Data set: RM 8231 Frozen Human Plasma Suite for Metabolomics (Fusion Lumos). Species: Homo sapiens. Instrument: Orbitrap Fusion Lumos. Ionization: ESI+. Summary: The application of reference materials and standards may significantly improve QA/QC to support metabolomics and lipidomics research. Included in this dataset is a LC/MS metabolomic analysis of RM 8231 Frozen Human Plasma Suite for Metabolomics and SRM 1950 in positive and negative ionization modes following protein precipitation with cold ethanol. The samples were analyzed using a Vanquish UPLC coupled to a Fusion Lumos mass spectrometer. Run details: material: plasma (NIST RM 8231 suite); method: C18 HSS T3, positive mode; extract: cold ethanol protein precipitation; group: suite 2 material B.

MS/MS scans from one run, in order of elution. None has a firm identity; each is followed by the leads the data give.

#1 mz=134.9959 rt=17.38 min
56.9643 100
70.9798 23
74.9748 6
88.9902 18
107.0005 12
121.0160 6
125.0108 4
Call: Likely calcium adduct ion: CaC2H7O4+.

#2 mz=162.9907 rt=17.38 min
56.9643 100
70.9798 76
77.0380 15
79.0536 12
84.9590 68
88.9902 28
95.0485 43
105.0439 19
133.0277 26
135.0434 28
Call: Likely calcium adduct ion: CaC3H7O5+.

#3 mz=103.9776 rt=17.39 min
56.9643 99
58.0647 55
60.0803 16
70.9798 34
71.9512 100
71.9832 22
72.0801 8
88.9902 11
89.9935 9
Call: Likely inorganic or metal-containing ion. This scan alone may not settle the call.

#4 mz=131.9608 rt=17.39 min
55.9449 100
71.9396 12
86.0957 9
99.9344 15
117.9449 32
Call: Likely inorganic or metal-containing ion.

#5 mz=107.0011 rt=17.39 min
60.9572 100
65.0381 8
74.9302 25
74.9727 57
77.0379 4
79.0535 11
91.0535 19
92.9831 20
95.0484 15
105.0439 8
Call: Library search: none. Formula: undetermined.

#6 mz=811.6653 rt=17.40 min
86.0957 20 C5H12N+
124.9990 10 C2H6O4P+
146.9809 5
184.0725 100 C5H15NO4P+
Call: Probably SM 42:3;O2, C47H91N2O6P, as [M+H]+.

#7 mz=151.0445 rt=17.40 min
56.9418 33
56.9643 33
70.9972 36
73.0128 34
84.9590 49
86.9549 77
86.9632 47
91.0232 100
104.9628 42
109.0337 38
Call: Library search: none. Formula: undetermined. Mass differences fit C2H2O to 109.0337, C2H4O2 to 91.0232.

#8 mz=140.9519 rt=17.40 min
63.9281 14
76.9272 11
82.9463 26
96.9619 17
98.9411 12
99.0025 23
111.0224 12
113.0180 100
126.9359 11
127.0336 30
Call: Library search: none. Formula: undetermined. Mass differences fit C2H2O to 98.9411, CO2 to 96.9619.

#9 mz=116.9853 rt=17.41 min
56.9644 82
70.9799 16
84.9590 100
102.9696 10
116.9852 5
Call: Likely inorganic or metal-containing ion.

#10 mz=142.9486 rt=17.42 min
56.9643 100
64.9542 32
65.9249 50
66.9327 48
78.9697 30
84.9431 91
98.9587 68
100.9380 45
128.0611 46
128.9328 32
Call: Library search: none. Formula: undetermined. Mass differences fit C2H2O to 100.9380, CO2 to 98.9587.

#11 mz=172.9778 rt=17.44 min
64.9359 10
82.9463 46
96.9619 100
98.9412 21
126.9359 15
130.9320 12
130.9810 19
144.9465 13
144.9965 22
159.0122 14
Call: Likely inorganic or metal-containing ion.

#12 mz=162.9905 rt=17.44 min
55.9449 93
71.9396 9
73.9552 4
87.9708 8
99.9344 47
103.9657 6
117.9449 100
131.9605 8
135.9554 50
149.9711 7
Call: Likely inorganic or metal-containing ion.

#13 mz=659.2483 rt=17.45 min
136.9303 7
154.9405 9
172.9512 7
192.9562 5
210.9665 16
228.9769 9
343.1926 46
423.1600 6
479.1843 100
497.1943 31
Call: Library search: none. Formula: undetermined. Mass differences fit C6H10O5 to 497.1943, C6H12O6 to 479.1843.

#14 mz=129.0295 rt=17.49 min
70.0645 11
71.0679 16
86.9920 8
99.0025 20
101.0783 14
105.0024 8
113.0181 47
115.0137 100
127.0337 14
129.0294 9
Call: Likely magnesium adduct ion: MgC6H5N2+.

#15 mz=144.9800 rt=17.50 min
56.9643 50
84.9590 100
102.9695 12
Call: Likely inorganic or metal-containing ion.

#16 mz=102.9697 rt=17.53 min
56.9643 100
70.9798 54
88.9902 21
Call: Likely inorganic or metal-containing ion.

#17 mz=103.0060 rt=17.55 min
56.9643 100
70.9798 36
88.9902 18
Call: Likely calcium adduct ion: CaC2H7O2+.

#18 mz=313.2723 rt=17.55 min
57.0331 33 C3H5O+
57.0694 100 C4H9+
67.0537 15 C5H7+
71.0849 59 C5H11+
81.0692 18 C6H9+
83.0848 16 C6H11+
85.1004 29 C6H13+
95.0848 30 C7H11+
299.0607 35
313.2726 39 C19H37O3+ (precursor)
Call: A weak lead: MG 16:0, C19H38O4, [M+H-H2O]+.

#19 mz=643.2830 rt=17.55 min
176.9912 38 C3H7NaO5P+
265.0067 39 C6H11NaO8P+
283.0176 100 C6H13NaO9P+
284.0199 22
301.0156 46
302.0171 40
357.0436 23
358.0453 22
464.2218 61
482.2249 40
Call: C29H49NaO12P+; most likely C29H49O12P as [M+Na]+. No structure assigned.

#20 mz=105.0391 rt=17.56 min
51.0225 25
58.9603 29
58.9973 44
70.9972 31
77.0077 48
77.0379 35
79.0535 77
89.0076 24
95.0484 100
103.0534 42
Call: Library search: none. Formula: undetermined. Mass differences fit C2H4 to 77.0077, C2H6O to 58.9973.

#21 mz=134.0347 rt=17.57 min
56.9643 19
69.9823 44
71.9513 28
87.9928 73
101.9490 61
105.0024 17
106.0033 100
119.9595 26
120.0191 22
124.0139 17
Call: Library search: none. Formula: undetermined. Mass differences fit C2H4 to 106.0033, C2H6O to 87.9928.

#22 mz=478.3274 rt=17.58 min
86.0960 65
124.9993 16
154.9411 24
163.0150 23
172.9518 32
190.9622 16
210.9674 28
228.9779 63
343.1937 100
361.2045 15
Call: Composition C24H49NO6P+; not identified further.

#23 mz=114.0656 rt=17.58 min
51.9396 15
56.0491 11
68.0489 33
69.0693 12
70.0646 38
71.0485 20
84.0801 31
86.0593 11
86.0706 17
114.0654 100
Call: C4H8N3O+; most likely C4H7N3O as [M+H]+. No structure assigned.

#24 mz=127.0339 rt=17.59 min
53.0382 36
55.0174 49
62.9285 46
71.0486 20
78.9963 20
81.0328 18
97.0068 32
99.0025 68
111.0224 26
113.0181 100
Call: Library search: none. Formula: undetermined. Mass differences fit C2H4 to 99.0025. Low-mass fragments fit 53.0382 C4H5+.

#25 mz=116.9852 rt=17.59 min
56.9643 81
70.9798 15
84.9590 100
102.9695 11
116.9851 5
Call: Likely inorganic or metal-containing ion.

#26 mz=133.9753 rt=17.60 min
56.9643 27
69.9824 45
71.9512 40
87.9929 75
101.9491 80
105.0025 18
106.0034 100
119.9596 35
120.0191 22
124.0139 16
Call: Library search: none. Formula: undetermined. Mass differences fit CH4O to 101.9491.

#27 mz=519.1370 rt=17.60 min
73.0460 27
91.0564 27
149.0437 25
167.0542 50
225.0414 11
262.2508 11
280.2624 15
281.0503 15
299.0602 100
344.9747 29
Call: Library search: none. Formula: undetermined. Low-mass fragments fit 149.0437 C5H9O5+.

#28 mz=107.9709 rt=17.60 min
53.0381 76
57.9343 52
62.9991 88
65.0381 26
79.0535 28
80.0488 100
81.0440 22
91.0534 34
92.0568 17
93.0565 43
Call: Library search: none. Formula: undetermined.

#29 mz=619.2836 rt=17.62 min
176.9911 29 C3H7NaO5P+
265.0072 46 C6H11NaO8P+
283.0175 100 C6H13NaO9P+
284.0205 37
301.0159 34
302.0179 32
338.2755 47
358.0436 30
440.2223 48
458.2254 25
Call: Probably LPI 18:2, C27H49O12P, as [M+Na]+.

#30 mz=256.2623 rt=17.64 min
56.9644 3
57.0694 21 C4H9+
69.0693 4 C5H9+
71.0848 6 C5H11+
74.0593 6 C3H8NO+
84.9588 24
88.0749 22 C4H10NO+
102.0903 11 C5H12NO+
116.1060 4 C6H14NO+
256.2623 100 C16H34NO+ (precursor)
Call: Composition C16H34NO+; not identified further.

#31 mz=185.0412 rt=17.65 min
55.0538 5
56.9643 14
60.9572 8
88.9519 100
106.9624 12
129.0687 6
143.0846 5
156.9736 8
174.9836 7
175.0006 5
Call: Tentative composition C6H10NaO5+. This spectrum alone may not be enough to confirm it. Much of the strong signal is not assigned to this ion.

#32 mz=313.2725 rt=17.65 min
57.0331 37 C3H5O+
57.0694 100 C4H9+
58.0728 22
71.0850 54 C5H11+
72.0884 19
84.9590 22
85.1004 34 C6H13+
95.0847 20 C7H11+
284.0292 27
300.0612 70
Call: Probably MG 16:0, C19H38O4, as [M+H-H2O]+.

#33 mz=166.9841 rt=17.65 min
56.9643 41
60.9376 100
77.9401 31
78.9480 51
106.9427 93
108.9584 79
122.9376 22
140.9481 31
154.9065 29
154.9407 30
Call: Likely inorganic or metal-containing ion.

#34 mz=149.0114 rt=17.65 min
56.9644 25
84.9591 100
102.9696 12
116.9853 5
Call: Likely calcium adduct ion: CaC3H9O4+.
